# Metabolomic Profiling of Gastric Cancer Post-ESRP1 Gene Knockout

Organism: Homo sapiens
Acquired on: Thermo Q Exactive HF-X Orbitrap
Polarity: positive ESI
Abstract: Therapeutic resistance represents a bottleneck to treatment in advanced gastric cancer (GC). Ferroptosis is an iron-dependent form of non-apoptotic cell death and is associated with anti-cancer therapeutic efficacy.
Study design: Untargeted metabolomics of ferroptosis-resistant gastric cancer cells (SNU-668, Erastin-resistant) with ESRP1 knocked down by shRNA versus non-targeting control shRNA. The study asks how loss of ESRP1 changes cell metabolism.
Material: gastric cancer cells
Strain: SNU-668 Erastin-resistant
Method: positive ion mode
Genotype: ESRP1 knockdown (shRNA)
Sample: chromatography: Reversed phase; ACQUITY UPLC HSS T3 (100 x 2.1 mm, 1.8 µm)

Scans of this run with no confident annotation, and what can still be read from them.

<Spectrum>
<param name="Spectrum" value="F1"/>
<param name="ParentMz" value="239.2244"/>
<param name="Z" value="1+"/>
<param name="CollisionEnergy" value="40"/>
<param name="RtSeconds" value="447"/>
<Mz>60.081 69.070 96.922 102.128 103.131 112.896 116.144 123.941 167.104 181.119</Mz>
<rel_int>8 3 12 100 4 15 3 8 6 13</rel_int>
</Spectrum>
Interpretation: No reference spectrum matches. No confident formula. Low-mass fragments fit 102.128 C6H16N+, 60.081 C3H10N+.

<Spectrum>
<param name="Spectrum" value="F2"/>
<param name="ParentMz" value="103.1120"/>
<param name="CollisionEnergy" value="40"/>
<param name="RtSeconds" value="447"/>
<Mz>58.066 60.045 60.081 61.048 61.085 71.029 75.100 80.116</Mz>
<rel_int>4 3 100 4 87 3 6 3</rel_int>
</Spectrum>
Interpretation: Ion formula probably C6H15O+. This ion alone may not settle the call. The spectrum may be mixed.

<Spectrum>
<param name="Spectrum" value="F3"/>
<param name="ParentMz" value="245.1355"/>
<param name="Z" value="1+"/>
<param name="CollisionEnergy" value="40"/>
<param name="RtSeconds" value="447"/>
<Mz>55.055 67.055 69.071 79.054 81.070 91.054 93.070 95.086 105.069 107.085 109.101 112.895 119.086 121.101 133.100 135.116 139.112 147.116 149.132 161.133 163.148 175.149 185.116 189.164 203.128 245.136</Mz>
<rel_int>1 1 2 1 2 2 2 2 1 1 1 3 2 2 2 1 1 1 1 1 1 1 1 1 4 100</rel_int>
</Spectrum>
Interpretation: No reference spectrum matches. No confident formula. Low-mass fragments fit 161.133 C12H17+, 135.116 C10H15+, 121.101 C9H13+, 119.086 C9H11+, 109.101 C8H13+, 107.085 C8H11+, 95.086 C7H11+, 93.070 C7H9+, 91.054 C7H7+, 81.070 C6H9+, 79.054 C6H7+, 69.071 C5H9+, 67.055 C5H7+, 55.055 C4H7+. Commonly read as 91.054 (benzyl or tropylium), though other structures fit.

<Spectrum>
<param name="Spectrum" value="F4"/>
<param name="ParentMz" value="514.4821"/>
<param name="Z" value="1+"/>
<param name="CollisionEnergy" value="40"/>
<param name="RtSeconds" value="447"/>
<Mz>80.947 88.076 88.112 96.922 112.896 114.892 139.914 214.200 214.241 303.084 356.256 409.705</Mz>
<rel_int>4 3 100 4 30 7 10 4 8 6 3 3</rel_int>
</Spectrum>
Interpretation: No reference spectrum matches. Formula candidates: C31H64NO4+ 0.43. Low-mass fragments fit 88.112 C5H14N+.

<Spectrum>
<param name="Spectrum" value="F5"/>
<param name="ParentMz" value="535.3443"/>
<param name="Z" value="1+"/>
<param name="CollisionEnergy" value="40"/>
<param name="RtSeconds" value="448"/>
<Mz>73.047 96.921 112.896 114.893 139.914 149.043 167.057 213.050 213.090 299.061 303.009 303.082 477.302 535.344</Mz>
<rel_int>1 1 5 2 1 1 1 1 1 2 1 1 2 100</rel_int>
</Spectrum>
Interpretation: Likely siloxane background ion. Estimated probability 0.95.

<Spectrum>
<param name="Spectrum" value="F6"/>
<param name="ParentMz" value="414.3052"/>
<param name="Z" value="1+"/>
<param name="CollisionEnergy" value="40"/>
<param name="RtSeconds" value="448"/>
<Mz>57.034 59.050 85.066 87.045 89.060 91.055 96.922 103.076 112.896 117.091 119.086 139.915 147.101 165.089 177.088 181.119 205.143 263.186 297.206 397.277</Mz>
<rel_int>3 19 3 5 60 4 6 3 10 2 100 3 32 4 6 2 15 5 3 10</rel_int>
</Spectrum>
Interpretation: Likely formula C19H40O8 ([M+NH4]+, ion C19H44NO8+). Estimated probability 0.77.
Peak formulas, by exact mass: 205.143 C10H21O4+; 147.101 C7H15O3+; 119.086 C9H11+; 91.055 C7H7+; 89.060 C4H9O2+; 87.045 C4H7O2+; 59.050 C3H7O+

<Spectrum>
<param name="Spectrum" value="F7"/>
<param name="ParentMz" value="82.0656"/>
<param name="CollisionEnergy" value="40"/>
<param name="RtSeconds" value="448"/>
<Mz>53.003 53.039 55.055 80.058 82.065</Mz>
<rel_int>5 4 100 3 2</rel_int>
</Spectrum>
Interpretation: Ion formula probably C5H8N+. Estimated probability 0.64.
Peak formulas, by exact mass: 55.055 C4H7+ (HCN lost); 53.039 C4H5+ (CH3N lost)

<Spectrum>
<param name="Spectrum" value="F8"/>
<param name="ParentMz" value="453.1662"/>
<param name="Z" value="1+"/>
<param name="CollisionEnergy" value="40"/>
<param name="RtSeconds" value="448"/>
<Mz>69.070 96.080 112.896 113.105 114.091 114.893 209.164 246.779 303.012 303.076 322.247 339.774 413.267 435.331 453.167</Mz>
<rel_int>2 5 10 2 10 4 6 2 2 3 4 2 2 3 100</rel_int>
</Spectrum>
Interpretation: Ion formula probably C24H30KO6+. This ion alone may not settle the call.

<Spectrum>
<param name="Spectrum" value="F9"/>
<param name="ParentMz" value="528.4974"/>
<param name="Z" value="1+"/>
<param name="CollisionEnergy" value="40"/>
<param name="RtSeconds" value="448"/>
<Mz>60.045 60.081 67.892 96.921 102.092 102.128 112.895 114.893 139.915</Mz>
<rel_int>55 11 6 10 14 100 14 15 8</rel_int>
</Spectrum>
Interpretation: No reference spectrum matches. Formula candidates: C32H66NO4+ 0.83. Low-mass fragments fit 102.128 C6H16N+, 102.092 C5H12NO+, 60.081 C3H10N+, 60.045 C2H6NO+.

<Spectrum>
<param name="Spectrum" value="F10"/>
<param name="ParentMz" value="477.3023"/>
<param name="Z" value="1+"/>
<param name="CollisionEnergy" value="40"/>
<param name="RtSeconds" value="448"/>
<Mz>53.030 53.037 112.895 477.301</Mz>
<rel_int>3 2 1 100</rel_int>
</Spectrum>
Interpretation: Ion formula C22H46NaO9+; adduct and structure open. This ion alone may not settle the call.

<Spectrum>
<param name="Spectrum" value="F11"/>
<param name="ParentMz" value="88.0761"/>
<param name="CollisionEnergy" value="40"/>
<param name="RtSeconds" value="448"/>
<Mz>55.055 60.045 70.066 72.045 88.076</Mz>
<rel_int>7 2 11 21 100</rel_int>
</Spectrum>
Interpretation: Likely formula C4H9NO ([M+H]+, ion C4H10NO+). Estimated probability 0.88. The spectrum may be mixed.
Candidates for C4H9NO [M+H]+, with the chance of each: Butyramide, CCCC(N)=O (0.18); Dimethylacetamide, CC(=O)N(C)C (0.15); Isobutyramide, CC(C)C(N)=O (0.06); 3-aminobut-3-en-1-ol, C=C(N)CCO (0.06); something else (0.55)
Peak formulas, by exact mass: 88.076 C4H10NO+ (precursor); 72.045 C3H6NO+ (CH4 lost); 70.066 C4H8N+ (H2O lost); 60.045 C2H6NO+ (C2H4 lost)

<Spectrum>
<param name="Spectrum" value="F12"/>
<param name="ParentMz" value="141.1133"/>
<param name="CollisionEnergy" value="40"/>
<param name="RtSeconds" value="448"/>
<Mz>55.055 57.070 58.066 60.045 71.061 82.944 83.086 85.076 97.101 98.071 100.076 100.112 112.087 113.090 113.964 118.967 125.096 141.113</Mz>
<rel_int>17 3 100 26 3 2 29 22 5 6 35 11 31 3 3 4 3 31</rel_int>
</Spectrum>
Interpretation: [M+H]+ of C6H12N4, probably Methenamine, C1N2CN3CN1CN(C2)C3. Class: Diazinanes. Estimated probability 0.86.
Candidates for C6H12N4 [M+H]+, with the chance of each: Methenamine, C1N2CN3CN1CN(C2)C3 (0.86); something else (0.14)
Peak formulas, by exact mass: 141.113 C6H13N4+ (precursor); 112.087 C5H10N3+ (CH3N lost); 98.071 C4H8N3+ (C2H5N lost); 85.076 C4H9N2+ (C2H4N2 lost); 58.066 C3H8N+ (C3H5N3 lost); 55.055 C4H7+ (C2H6N4 lost)

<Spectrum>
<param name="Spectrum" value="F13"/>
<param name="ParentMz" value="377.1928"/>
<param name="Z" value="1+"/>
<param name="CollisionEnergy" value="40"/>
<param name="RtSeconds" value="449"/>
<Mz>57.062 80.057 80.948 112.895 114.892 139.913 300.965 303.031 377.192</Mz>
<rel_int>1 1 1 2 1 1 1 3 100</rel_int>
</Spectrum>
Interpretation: Ion formula C16H34KO7+; adduct and structure open. This ion alone may not settle the call.

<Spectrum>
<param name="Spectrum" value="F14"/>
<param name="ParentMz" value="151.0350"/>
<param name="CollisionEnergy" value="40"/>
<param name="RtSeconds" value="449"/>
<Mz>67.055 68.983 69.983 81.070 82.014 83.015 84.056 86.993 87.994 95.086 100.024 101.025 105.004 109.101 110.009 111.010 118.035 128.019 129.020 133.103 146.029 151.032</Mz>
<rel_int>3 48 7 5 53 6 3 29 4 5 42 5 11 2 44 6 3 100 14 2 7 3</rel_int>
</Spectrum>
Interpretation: Likely magnesium adduct ion: MgC5H7N2O2+. Estimated probability 0.79.

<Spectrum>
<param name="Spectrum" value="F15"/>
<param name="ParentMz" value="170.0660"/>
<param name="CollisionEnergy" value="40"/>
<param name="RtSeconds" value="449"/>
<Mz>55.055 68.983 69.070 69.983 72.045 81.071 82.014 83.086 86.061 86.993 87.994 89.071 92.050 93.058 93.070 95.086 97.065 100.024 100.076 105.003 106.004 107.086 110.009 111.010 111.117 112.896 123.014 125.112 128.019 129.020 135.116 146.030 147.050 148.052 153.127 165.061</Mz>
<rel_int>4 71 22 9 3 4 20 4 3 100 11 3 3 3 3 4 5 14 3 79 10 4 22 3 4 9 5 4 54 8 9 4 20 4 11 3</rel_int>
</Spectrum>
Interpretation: Likely magnesium adduct ion: MgC6H12NO3+. Estimated probability 0.84.
